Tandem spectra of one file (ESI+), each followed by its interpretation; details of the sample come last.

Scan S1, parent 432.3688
432.3682; 100 C24H50NO5+ precursor / 107.0856; 10 C8H11+ / 95.0857; 10 C7H11+ / 217.1227; 10 / 109.1013; 10 C8H13+ / 291.1602; 8 / 133.1017; 8 C10H13+ / 119.0857; 8 C9H11+ / 121.1012; 7 C9H13+ / 81.0702; 7 C6H9+ / 93.0699; 7 C7H9+ / 397.2359; 6 / 95.0491; 6 C6H7O+ / 105.0700; 6 C8H9+ / 263.1647; 6 / 135.0805; 5 C9H11O+ / 147.1169; 5 C11H15+ / 83.0856; 5 C6H11+ / 231.1382; 5 / 157.1016; 5 C12H13+ / 97.0648; 5 C6H9O+ / 109.0647; 5 C7H9O+ / 344.9779; 5 / 135.1167; 5 C10H15+ / 185.1322; 4 C14H17+ / 189.1281; 4 C13H17O+ / 145.1013; 4 C11H13+ / 323.1867; 4 / 85.0649; 4 C5H9O+ / 159.1167; 4 C12H15+ / 123.0805; 4 C8H11O+ / 369.2035; 4 / 415.0366; 4 / 415.2490; 4 / 351.2320; 4 / 121.0647; 4 C8H9O+
Tentative composition C24H50NO5+. This ion alone may not settle the call. Estimated probability 0.70. Retention 10.3 min.

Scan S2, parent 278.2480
81.0701; 100 C6H9+ / 95.0857; 97 C7H11+ / 261.2215; 73 C18H29O+ / 109.1013; 65 C8H13+ / 243.2111; 49 C18H27+ / 121.1012; 40 C9H13+ / 123.1169; 37 C9H15+ / 278.2483; 35 C18H32NO+ precursor / 135.1170; 32 C10H15+ / 107.0857; 30 C8H11+ / 93.0700; 29 C7H9+ / 163.1482; 27 C12H19+ / 149.1325; 24 C11H17+ / 173.1329; 23 / 133.1016; 20 C10H13+ / 159.1170; 19 / 147.1169; 19 C11H15+ / 161.1328; 18 C12H17+ / 79.0546; 18 C6H7+ / 131.0856; 17 C10H11+ / 177.1641; 16 C13H21+ / 145.1015; 16 C11H13+ / 137.1326; 15 C10H17+ / 187.1481; 15 / 119.0853; 15 C9H11+ / 83.0858; 15 C6H11+ / 105.0702; 13 C8H9+ / 91.0542; 12 C7H7+ / 100.0759; 10 C5H10NO+ / 177.1279; 8 C12H17O+ / 97.1012; 7 C7H13+ / 125.0964; 7 C8H13O+ / 128.1070; 7 C7H14NO+ / 233.2272; 7 C17H29+ / 97.0647; 7 C6H9O+ / 151.1480; 7 C11H19+
Probably FA 18:3 amide, C18H31NO, as [M+H]+. Estimated probability 0.76. Retention 10.3 min.

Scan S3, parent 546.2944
285.2427; 100 C17H33O3+ / 211.2058; 22 C14H27O+ / 95.0856; 17 C7H11+ / 303.2533; 12 C17H35O4+ / 109.1013; 11 C8H13+ / 81.0701; 9 C6H9+ / 85.1013; 8 C6H13+ / 97.1013; 7 C7H13+ / 123.1169; 7 C9H15+ / 229.2166; 6 C14H29O2+ / 111.1170; 5 C8H15+ / 83.0857; 4 C6H11+ / 137.1326; 4 C10H17+
A weak lead: SQMG 14:0, C23H44O11S, [M+NH4]+. Estimated probability 0.67. Retention 10.4 min.

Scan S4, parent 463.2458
89.0599; 100 / 107.0860; 30 C8H11+ / 95.0857; 30 C7H11+ / 145.1227; 29 C8H17O2+ / 420.2567; 28 / 81.0699; 25 C6H9+ / 93.0700; 21 C7H9+ / 109.1013; 21 C8H13+ / 133.1012; 18 C10H13+ / 159.1171; 18 C12H15+ / 95.0492; 18 C6H7O+ / 119.0858; 18 C9H11+ / 121.1012; 18 C9H13+ / 145.1015; 16 C11H13+ / 123.0807; 14 C8H11O+ / 83.0858; 14 C6H11+ / 109.0651; 13 C7H9O+ / 125.0965; 13 C8H13O+ / 143.0858; 13 C11H11+ / 137.0966; 13 C9H13O+ / 157.1015; 13 C12H13+ / 97.0650; 12 C6H9O+ / 147.1172; 12 C11H15+ / 151.1121; 12 C10H15O+ / 149.0957; 12 C10H13O+ / 185.1333; 12 C14H17+ / 161.1324; 12 C12H17+ / 163.1122; 11 C11H15O+ / 123.1166; 11 C9H15+ / 161.0962; 11 C11H13O+ / 135.1167; 10 C10H15+ / 173.1328; 10 C13H17+ / 91.0544; 10 C7H7+ / 402.2458; 9 / 171.1170; 9 C13H15+ / 105.0701; 9 C8H9+
Ion C24H40KO6+, likely [M+K]+ of C24H40O6; structure open. Estimated probability 0.88. Retention 10.4 min.

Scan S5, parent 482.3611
104.1070; 100 C5H14NO+ / 482.3609; 20 C24H53NO6P+ precursor / 184.0734; 13 C5H15NO4P+ / 86.0965; 9 C5H12N+ / 124.9999; 6 C2H6O4P+
Probably LPC O-16:0, C24H52NO6P, as [M+H]+. Estimated probability 0.83. Retention 10.5 min.

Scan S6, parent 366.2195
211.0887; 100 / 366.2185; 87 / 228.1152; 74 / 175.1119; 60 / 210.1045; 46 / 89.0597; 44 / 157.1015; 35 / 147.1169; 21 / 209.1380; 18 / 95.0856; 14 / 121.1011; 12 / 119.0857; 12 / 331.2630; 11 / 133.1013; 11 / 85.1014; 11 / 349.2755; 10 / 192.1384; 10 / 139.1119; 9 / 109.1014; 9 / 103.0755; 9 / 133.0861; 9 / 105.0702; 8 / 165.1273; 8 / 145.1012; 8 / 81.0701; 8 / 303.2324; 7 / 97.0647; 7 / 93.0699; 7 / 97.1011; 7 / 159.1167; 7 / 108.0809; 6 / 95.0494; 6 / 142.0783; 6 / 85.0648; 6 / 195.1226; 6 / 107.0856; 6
Small ions: 165.1273 C11H17O+, 159.1167 C12H15+, 157.1015 C12H13+, 147.1169 C11H15+, 145.1012 C11H13+, 139.1119 C9H15O+, 133.1013 C10H13+, 133.0861 C6H13O3+, 121.1011 C9H13+, 119.0857 C9H11+, 109.1014 C8H13+, 108.0809 C7H10N+, 107.0856 C8H11+, 105.0702 C8H9+, 103.0755 C5H11O2+, 97.1011 C7H13+, 97.0647 C6H9O+, 95.0856 C7H11+, 95.0494 C6H7O+, 93.0699 C7H9+, 89.0597 C4H9O2+, 85.1014 C6H13+, 85.0648 C5H9O+, 81.0701 C6H9+. Possible markers: 89.0597 (polyethylene glycol unit). Candidate ion formulas, none certain: C21H33ClNO2+ (score 0.20, explains 85%). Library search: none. Retention 10.6 min.

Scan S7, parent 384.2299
366.2195; 100 C21H33ClNO2+ / 211.0885; 81 C12H16ClO+ / 228.1152; 63 C12H19ClNO+ / 175.1120; 44 C12H15O+ / 210.1047; 40 C12H17ClN+ / 339.2151; 23 / 157.1011; 23 C12H13+ / 343.1313; 22 / 192.1386; 19 C12H18NO+ / 295.2246; 19 / 90.0914; 17 C4H12NO+ / 147.1170; 15 C11H15+ / 121.1014; 12 C9H13+ / 283.1457; 12 C16H24ClO2+ / 133.1012; 12 C10H13+ / 95.0857; 12 C7H11+ / 321.2038; 11 / 109.1012; 10 C8H13+ / 93.0699; 10 C7H9+ / 81.0700; 10 C6H9+ / 107.0856; 8 C8H11+ / 105.0699; 8 C8H9+ / 123.1171; 8 C9H15+ / 97.0648; 8 C6H9O+ / 139.1112; 8 C9H15O+ / 330.2422; 7 C21H32NO2+ / 328.1440; 7 / 119.0855; 6 C9H11+ / 97.1011; 6 C7H13+ / 349.2735; 6 / 303.1944; 6 / 294.2212; 5 C21H28N+ / 135.1165; 5 C10H15+ / 111.1169; 5 C8H15+ / 83.0492; 5 C5H7O+ / 125.0962; 5 C8H13O+
Tentative composition C21H35ClNO3+. Estimated probability 0.54. Retention 10.7 min.
Possible structures for C21H34ClNO3 [M+H]+ (probability): CC(C)(C)C=CCCC(=O)NCCC(=CCl)C1C(=O)C(C)(C)CCC1O (in silico) (0.10); not listed (0.90)

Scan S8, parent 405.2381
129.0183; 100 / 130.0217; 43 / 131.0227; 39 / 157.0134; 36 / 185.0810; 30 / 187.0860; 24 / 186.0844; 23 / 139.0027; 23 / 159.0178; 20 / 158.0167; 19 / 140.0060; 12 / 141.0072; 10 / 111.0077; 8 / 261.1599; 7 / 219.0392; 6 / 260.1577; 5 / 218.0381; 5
Small ions: 157.0134 C6H5O5+, 129.0183 C5H5O4+, 111.0077 C5H3O3+. No formula scored well. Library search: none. Retention 10.9 min.

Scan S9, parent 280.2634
263.2371; 100 C18H31O+ / 95.0856; 92 C7H11+ / 81.0701; 80 C6H9+ / 245.2265; 74 C18H29+ / 280.2637; 69 C18H34NO+ precursor / 109.1013; 66 C8H13+ / 83.0857; 47 C6H11+ / 97.1012; 40 C7H13+ / 123.1169; 33 C9H15+ / 121.1012; 29 C9H13+ / 133.1012; 28 C10H13+ / 135.1168; 27 C10H15+ / 161.1326; 25 / 147.1169; 24 C11H15+ / 149.1326; 23 C11H17+ / 107.0856; 22 C8H11+ / 93.0700; 20 C7H9+ / 163.1482; 20 C12H19+ / 119.0856; 19 C9H11+ / 175.1482; 19 / 137.1325; 18 C10H17+ / 114.0915; 17 C6H12NO+ / 100.0757; 17 C5H10NO+ / 151.1483; 15 C11H19+ / 165.1639; 15 C12H21+ / 128.1070; 14 C7H14NO+ / 189.1639; 13 / 111.0805; 13 C7H11O+ / 105.0699; 13 C8H9+ / 179.1795; 12 C13H23+ / 111.1169; 12 C8H15+ / 97.0649; 11 C6H9O+ / 79.0544; 10 C6H7+ / 142.1227; 10 C8H16NO+ / 91.0543; 10 C7H7+ / 125.0962; 9 C8H13O+
A weak lead: FA 18:2 amide, C18H33NO, [M+H]+. Estimated probability 0.65. Retention 11.0 min.

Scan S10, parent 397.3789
335.2946; 100 / 352.3216; 67 C22H42NO2+ / 81.0701; 41 C6H9+ / 95.0856; 36 C7H11+ / 109.1014; 28 C8H13+ / 123.1169; 16 C9H15+ / 83.0858; 12 C6H11+ / 317.2834; 12 / 135.1169; 11 C10H15+ / 97.1012; 9 C7H13+ / 137.1327; 8 C10H17+ / 107.0856; 8 C8H11+ / 121.1011; 8 C9H13+ / 379.3051; 8 / 149.1324; 7 C11H17+ / 93.0701; 7 C7H9+ / 119.0856; 6 C9H11+ / 173.1331; 6 C13H17+ / 133.1014; 6 C10H13+ / 133.0648; 5 C9H9O+ / 175.1488; 5 C13H19+ / 79.0546; 5 C6H7+ / 379.2615; 4 / 163.1115; 4 C11H15O+ / 177.1647; 4 C13H21+ / 161.1330; 4 C12H17+
Tentative composition C24H49N2O2+. This ion alone may not settle the call. Estimated probability 0.56. Retention 11.1 min.

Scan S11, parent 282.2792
282.2795; 100 C18H36NO+ precursor / 97.1013; 47 C7H13+ / 83.0857; 46 C6H11+ / 247.2423; 44 C18H31+ / 265.2529; 36 C18H33O+ / 95.0856; 34 C7H11+ / 135.1169; 30 C10H15+ / 81.0701; 28 C6H9+ / 121.1013; 23 C9H13+ / 149.1327; 22 C11H17+ / 109.1013; 22 C8H13+ / 111.1169; 21 C8H15+ / 114.0915; 18 C6H12NO+ / 100.0758; 18 C5H10NO+ / 107.0856; 16 C8H11+ / 97.0649; 16 C6H9O+ / 111.0805; 15 C7H11O+ / 93.0700; 13 C7H9+ / 163.1483; 12 / 128.1071; 12 C7H14NO+ / 125.0962; 11 C8H13O+ / 123.1169; 10 C9H15+ / 85.1013; 9 C6H13+ / 139.1118; 8 C9H15O+ / 86.0602; 8 C4H8NO+ / 177.1639; 8 / 142.1228; 7 C8H16NO+ / 191.1796; 7 / 137.1326; 6 C10H17+ / 79.0545; 5 C6H7+ / 125.1326; 5 C9H17+ / 153.1275; 5 C10H17O+ / 151.1483; 5 C11H19+ / 156.1385; 5 C9H18NO+ / 165.1640; 4 C12H21+ / 170.1541; 4 C10H20NO+
A weak lead: FA 18:1 amide, C18H35NO, [M+H]+. Estimated probability 0.64. Retention 11.3 min.

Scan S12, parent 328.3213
328.3216; 100 C20H42NO2+ precursor / 311.2950; 77 C20H39O2+ / 310.3115; 23 C20H40NO+ / 95.0856; 15 C7H11+ / 109.1010; 10 C8H13+ / 81.0700; 8 C6H9+ / 97.1010; 7 C7H13+ / 83.0857; 7 C6H11+ / 85.1014; 6 C6H13+ / 89.0598; 5 / 313.3905; 5 / 248.1775; 4 / 164.0798; 4 / 147.1132; 4
[M+H]+ of C20H41NO2; probably NAE 18:0, CCCCCCCCCCCCCCCCCC(=O)NCCO or a near isomer. Estimated probability 0.81. Retention 11.5 min.
Possible structures for C20H41NO2 [M+H]+ (probability): NAE 18:0, CCCCCCCCCCCCCCCCCC(=O)NCCO (0.81); not listed (0.19)

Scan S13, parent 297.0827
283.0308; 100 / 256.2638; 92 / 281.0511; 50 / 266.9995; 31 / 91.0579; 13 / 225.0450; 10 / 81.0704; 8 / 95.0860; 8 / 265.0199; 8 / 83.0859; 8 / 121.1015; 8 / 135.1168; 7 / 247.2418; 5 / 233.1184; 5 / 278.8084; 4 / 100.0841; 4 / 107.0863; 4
Likely metal adduct ion. A better scan would help confirm this. Estimated probability 0.78. Retention 11.6 min.

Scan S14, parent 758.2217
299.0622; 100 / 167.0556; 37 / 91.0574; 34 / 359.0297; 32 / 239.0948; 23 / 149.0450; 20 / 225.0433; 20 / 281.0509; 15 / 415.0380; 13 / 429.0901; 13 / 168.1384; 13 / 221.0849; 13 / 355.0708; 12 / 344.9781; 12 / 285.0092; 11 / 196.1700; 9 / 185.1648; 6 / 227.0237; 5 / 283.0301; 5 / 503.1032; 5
Small ions: 168.1384 C10H18NO+, 149.0450 C5H9O5+. No formula scored well. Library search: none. Retention 12.8 min.

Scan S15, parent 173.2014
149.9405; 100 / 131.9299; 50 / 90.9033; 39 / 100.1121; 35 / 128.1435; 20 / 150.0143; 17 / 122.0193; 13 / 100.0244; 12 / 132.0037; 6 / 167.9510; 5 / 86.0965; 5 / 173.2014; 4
Tentative composition C10H25N2+. This spectrum alone may not be enough to confirm it. Some main peaks are unassigned, so the spectrum may be mixed. Retention 13.1 min.

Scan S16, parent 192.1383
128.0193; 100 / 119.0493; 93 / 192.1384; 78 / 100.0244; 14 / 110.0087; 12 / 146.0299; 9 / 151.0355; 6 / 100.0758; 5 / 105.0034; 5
Composition C12H18NO+; not identified further. Retention 13.2 min.

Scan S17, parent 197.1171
179.1066; 100 C11H15O2+ / 197.1170; 76 C11H17O3+ precursor / 135.1169; 50 C10H15+ / 137.0822; 41 / 179.0924; 41 / 107.0856; 40 C8H11+ / 155.0931; 38 / 133.1013; 37 C10H13+ / 113.0822; 35 / 161.0964; 32 C11H13O+ / 137.0602; 20 C8H9O2+ / 109.1013; 17 C8H13+ / 151.1119; 16 C10H15O+ / 137.0957; 15 C9H13O+ / 95.0491; 14 C6H7O+ / 93.0700; 14 C7H9+ / 95.0857; 14 C7H11+ / 151.0757; 13 C9H11O2+ / 109.0650; 13 C7H9O+ / 81.0699; 12 C6H9+ / 105.0701; 11 C8H9+ / 91.0542; 11 C7H7+ / 119.0857; 11 C9H11+ / 123.0804; 10 C8H11O+ / 141.0543; 7 C7H9O3+ / 123.1167; 6 C9H15+ / 179.0705; 6 / 95.0602; 6 / 121.0644; 5 C8H9O+ / 96.0555; 5 / 123.0440; 5 C7H7O2+ / 133.0646; 5 C9H9O+ / 125.0597; 5 C7H9O2+ / 83.0493; 4 C5H7O+ / 79.0545; 4 C6H7+
[M+H]+ of C11H16O3, probably Loliolide, CC1(C)CC(O)CC2(C)OC(=O)C=C12. Estimated probability 0.85. Retention 15.0 min.
Possible structures for C11H16O3 [M+H]+ (probability): Loliolide, CC1(C)CC(O)CC2(C)OC(=O)C=C12 (0.85); not listed (0.15)

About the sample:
Source given for the study: environmental samples
Instrument: Q Exactive
Preparation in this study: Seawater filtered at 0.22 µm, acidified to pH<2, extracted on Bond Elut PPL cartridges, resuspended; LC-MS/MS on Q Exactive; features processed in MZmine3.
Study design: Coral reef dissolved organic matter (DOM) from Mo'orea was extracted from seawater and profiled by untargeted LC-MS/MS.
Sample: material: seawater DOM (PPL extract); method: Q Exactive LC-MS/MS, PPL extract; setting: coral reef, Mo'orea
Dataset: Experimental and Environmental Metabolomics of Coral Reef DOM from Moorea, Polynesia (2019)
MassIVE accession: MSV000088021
